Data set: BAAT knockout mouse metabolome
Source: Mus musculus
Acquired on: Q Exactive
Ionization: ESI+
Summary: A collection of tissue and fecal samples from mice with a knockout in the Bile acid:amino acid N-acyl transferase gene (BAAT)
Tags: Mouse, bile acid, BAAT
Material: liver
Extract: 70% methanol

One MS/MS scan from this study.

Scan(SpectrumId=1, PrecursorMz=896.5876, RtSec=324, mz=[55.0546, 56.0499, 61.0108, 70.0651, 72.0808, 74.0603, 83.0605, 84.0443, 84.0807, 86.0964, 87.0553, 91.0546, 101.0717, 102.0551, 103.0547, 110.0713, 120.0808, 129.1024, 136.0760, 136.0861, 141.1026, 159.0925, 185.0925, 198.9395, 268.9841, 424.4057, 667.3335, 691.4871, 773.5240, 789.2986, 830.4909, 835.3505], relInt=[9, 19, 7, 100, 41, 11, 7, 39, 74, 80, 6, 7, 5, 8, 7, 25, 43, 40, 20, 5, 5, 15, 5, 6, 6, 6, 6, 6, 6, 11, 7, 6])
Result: Fragments with one fitting formula: 141.1026 C7H13N2O+, 136.0760 C8H10NO+, 110.0713 C5H8N3+, 103.0547 C8H7+, 102.0551 C4H8NO2+, 91.0546 C7H7+, 87.0553 C3H7N2O+, 86.0964 C5H12N+, 84.0807 C5H10N+, 84.0443 C4H6NO+, 83.0605 C4H7N2+, 74.0603 C3H8NO+, 72.0808 C4H10N+, 70.0651 C4H8N+, 56.0499 C3H6N+, 55.0546 C4H7+.
